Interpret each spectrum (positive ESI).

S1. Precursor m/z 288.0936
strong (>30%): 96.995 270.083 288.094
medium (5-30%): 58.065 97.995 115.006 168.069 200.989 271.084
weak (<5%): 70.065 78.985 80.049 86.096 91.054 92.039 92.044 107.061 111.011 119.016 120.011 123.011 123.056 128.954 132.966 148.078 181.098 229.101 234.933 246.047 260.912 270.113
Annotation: Tentative composition C9H22NO5S2+. Confidence 0.53. Observed at 24.1 min. Energy setting: 53.
Peaks: 288.094 C9H22NO5S2+ (precursor); 270.083 C9H20NO4S2+; 200.989 C4H9O5S2+; 168.069 C5H14NO3S+; 120.011 C3H6NO2S+; 96.995 CH5O3S+; 58.065 C3H8N+

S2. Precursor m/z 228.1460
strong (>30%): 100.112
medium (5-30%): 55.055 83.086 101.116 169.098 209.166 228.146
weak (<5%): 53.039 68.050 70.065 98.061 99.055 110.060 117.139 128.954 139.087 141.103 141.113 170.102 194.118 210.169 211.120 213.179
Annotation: Tentative composition C9H18N5O2+. The call may need more than this one scan. Confidence 0.84. Observed at 24.2 min. Energy setting: 53.
Chance of each structure for C9H17N5O2 [M+H]+: CC1NC(=O)C(CCCNC(=N)N)NC1=O (in silico): 11%; not listed: 89%
Peaks: 228.146 C9H18N5O2+ (precursor); 169.098 C8H13N2O2+; 141.103 C7H13N2O+; 100.112 C6H14N+; 83.086 C6H11+; 55.055 C4H7+

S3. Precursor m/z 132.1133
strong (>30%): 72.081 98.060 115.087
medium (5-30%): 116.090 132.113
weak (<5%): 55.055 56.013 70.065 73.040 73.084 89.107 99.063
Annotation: Tentatively N-carbamoylputrescine, NCCCCNC(N)=O (C5H13N3O, [M+H]+). Class: Carboximidic acids and derivatives. Confidence 0.69. Observed at 24.2 min. Energy setting: 53.
Chance of each structure for C5H13N3O [M+H]+: N-carbamoylputrescine, NCCCCNC(N)=O: 69%; not listed: 31%
Peaks: 132.113 C5H14N3O+ (precursor); 115.087 C5H11N2O+; 72.081 C4H10N+

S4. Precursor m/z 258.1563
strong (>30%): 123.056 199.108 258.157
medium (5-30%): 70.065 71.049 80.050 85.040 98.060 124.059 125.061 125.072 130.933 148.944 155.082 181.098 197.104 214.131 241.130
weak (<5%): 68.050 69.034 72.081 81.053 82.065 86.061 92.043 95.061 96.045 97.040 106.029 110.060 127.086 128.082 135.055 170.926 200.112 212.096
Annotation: Formula candidates: C10H20N5O3+ 0.84. If right, neutral C10H19N5O3, [M+H]+. If C10H20N5O3+: assigned ions: 241.130 C10H17N4O3+, 214.131 C8H16N5O2+, 199.108 C9H15N2O3+, 197.104 C8H13N4O2+, 181.098 C9H13N2O2+, 155.082 C7H11N2O2+, 135.055 C7H7N2O+, 125.072 C6H9N2O+, 123.056 C6H7N2O+, 110.060 C6H8NO+, 98.060 C5H8NO+, 97.040 C4H5N2O+, 96.045 C5H6NO+, 95.061 C5H7N2+, 85.040 C3H5N2O+, 80.050 C5H6N+, 71.049 C4H7O+, 70.065 C4H8N+, 69.034 C4H5O+, 68.050 C4H6N+. Observed at 24.2 min. Energy setting: 53.

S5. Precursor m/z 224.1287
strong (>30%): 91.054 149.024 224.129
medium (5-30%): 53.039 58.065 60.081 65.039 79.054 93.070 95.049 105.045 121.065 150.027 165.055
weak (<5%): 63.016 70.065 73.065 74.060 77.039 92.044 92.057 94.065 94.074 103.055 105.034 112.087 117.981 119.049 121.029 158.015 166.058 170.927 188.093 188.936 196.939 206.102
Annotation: Composition C12H18NO3+; not identified further. Confidence 0.95. Observed at 24.2 min. Energy setting: 53.
Peaks: 224.129 C12H18NO3+ (precursor); 165.055 C9H9O3+; 121.065 C8H9O+; 121.029 C7H5O2+; 119.049 C8H7O+; 103.055 C8H7+; 95.049 C6H7O+; 93.070 C7H9+; 91.054 C7H7+; 79.054 C6H7+; 74.060 C3H8NO+; 73.065 C4H9O+; 70.065 C4H8N+; 65.039 C5H5+; 60.081 C3H10N+; 58.065 C3H8N+; 53.039 C4H5+

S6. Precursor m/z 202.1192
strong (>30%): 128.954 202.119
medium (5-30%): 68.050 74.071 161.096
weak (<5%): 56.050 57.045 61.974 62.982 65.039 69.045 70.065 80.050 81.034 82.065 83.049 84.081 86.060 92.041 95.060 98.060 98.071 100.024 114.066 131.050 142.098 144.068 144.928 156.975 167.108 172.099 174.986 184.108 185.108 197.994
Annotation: Tentative composition C8H16N3O3+. Observed at 24.2 min. Energy setting: 53.

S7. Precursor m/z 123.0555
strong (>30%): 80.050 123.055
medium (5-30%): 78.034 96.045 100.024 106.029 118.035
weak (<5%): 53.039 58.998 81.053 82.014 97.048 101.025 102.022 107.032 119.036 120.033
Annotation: [M+H]+ of C6H6N2O, probably Nicotinamide, NC(=O)c1cccnc1. Class: Pyridines and derivatives. Confidence 0.88. Observed at 24.2 min. Energy setting: 53.
Chance of each structure for C6H6N2O [M+H]+: Nicotinamide, NC(=O)c1cccnc1: 88%; Isonicotinamide, NC(=O)c1ccncc1: 4%; not listed: 8%
Peaks: 123.055 C6H7N2O+ (precursor); 106.029 C6H4NO+; 96.045 C5H6NO+; 80.050 C5H6N+; 78.034 C5H4N+

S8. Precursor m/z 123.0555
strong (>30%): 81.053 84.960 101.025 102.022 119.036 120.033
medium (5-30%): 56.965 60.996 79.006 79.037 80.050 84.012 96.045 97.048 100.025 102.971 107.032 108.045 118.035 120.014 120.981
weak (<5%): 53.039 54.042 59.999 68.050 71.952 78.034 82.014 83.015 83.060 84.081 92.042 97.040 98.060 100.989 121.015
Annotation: Tentative composition C6H7N2O+. Much of the strong signal is not assigned to this ion. Observed at 24.2 min. Energy setting: 53.

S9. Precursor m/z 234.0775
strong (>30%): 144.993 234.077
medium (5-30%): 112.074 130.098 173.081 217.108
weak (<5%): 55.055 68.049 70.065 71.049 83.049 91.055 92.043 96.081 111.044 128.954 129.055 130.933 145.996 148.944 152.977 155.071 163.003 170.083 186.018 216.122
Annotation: Tentatively C[N+](C)(CCO)CCCS(=O)(=O)[O-] (C7H17NO4S, [M+Na]+). Class: Organic sulfonic acids and derivatives. Confidence 0.56. Observed at 24.2 min. Energy setting: 53.
Chance of each structure for C7H17NO4S [M+Na]+: C[N+](C)(CCO)CCCS(=O)(=O)[O-]: 56%; not listed: 44%
Peaks: 234.077 C7H17NNaO4S+ (precursor); 144.993 C3H6NaO3S+; 112.074 C4H11NNaO+; 111.044 C6H7O2+; 70.065 C4H8N+

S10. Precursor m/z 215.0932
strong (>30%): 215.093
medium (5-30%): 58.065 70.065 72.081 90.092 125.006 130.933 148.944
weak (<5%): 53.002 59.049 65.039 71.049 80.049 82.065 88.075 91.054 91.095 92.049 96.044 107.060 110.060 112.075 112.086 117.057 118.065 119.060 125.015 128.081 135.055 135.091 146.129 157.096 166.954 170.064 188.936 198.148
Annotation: Fragments with one fitting formula: 119.060 C7H7N2+, 118.065 C8H8N+, 112.075 C6H10NO+, 110.060 C6H8NO+, 92.049 C6H6N+, 91.054 C7H7+, 88.075 C4H10NO+, 82.065 C5H8N+, 80.049 C5H6N+, 72.081 C4H10N+, 71.049 C4H7O+, 70.065 C4H8N+, 65.039 C5H5+, 59.049 C3H7O+, 58.065 C3H8N+. Observed at 24.3 min. Energy setting: 53.

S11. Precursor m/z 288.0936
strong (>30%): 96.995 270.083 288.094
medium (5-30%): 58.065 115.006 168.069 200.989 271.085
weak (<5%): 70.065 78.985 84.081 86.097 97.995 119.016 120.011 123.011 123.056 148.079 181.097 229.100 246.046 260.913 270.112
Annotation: Tentative composition C9H22NO5S2+. Confidence 0.53. Observed at 24.4 min. Energy setting: 53.
Peaks: 288.094 C9H22NO5S2+ (precursor); 270.083 C9H20NO4S2+; 200.989 C4H9O5S2+; 168.069 C5H14NO3S+; 120.011 C3H6NO2S+; 96.995 CH5O3S+; 58.065 C3H8N+

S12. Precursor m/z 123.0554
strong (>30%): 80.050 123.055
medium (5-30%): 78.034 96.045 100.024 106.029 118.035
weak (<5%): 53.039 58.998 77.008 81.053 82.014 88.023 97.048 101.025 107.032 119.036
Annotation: [M+H]+ of C6H6N2O; a weak lead is Nicotinamide, NC(=O)c1cccnc1 or something close to it. Class: Pyridines and derivatives. Confidence 0.60. Observed at 24.4 min. Energy setting: 53.
Chance of each structure for C6H6N2O [M+H]+: Nicotinamide, NC(=O)c1cccnc1: 44%; Isonicotinamide, NC(=O)c1ccncc1: 4%; not listed: 52%
Peaks: 123.055 C6H7N2O+ (precursor); 106.029 C6H4NO+; 96.045 C5H6NO+; 80.050 C5H6N+; 78.034 C5H4N+

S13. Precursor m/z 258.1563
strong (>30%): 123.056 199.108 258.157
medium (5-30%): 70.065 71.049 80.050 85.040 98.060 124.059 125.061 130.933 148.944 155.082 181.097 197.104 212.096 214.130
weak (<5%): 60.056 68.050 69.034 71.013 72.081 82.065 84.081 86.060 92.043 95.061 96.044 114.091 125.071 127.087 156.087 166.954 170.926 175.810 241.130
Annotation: Formula candidates: C10H20N5O3+ 0.88. If right, neutral C10H19N5O3, [M+H]+. If C10H20N5O3+: fragments: 241.130 C10H17N4O3+, 214.130 C8H16N5O2+, 199.108 C9H15N2O3+, 197.104 C8H13N4O2+, 181.097 C9H13N2O2+, 155.082 C7H11N2O2+, 127.087 C6H11N2O+, 125.071 C6H9N2O+, 123.056 C6H7N2O+, 114.091 C6H12NO+, 98.060 C5H8NO+, 96.044 C5H6NO+, 95.061 C5H7N2+, 86.060 C4H8NO+, 85.040 C3H5N2O+, 84.081 C5H10N+, 82.065 C5H8N+, 80.050 C5H6N+, 72.081 C4H10N+, 71.049 C4H7O+, 71.013 C3H3O2+, 70.065 C4H8N+, 69.034 C4H5O+, 68.050 C4H6N+. Observed at 24.4 min. Energy setting: 53.

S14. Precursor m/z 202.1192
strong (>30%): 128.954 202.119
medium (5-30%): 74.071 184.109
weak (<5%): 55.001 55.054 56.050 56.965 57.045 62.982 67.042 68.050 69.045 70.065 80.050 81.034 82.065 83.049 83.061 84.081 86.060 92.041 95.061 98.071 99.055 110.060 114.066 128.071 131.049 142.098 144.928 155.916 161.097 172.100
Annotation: Tentative composition C8H16N3O3+. Observed at 24.4 min. Energy setting: 53.

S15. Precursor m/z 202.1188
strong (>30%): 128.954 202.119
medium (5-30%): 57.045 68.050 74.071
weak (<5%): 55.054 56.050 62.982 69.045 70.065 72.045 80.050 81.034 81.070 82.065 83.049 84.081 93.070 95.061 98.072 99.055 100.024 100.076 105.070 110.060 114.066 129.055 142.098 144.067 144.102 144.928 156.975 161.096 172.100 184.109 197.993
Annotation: Tentative composition C8H16N3O3+. Observed at 24.4 min. Energy setting: 53.

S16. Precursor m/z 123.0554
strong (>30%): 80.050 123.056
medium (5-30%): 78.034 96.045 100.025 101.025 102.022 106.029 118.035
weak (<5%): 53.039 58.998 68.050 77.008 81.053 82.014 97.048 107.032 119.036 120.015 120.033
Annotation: [M+H]+ of C6H6N2O, probably Nicotinamide, NC(=O)c1cccnc1. Class: Pyridines and derivatives. Confidence 0.87. Observed at 24.4 min. Energy setting: 53.
Chance of each structure for C6H6N2O [M+H]+: Nicotinamide, NC(=O)c1cccnc1: 87%; Isonicotinamide, NC(=O)c1ccncc1: 4%; not listed: 9%
Peaks: 123.056 C6H7N2O+ (precursor); 106.029 C6H4NO+; 96.045 C5H6NO+; 80.050 C5H6N+; 78.034 C5H4N+; 53.039 C4H5+

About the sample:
Species named by the depositors: Mus musculus
Acquired on: Thermo Q Exactive Orbitrap
Preparation in this study: Stool homogenized in 50% acetonitrile, extracted with cold methanol containing labelled internal standards; 10 uL injected on HILIC (ZIC-pHILIC) LC-MS, Q Exactive Orbitrap, full scan with polarity switching, 85-1275 m/z; IDEOM processing.
This injection: material: Feces; chromatography: HILIC; Merck SeQuant ZIC-pHILIC (150 x 2.1mm,5um)
Title: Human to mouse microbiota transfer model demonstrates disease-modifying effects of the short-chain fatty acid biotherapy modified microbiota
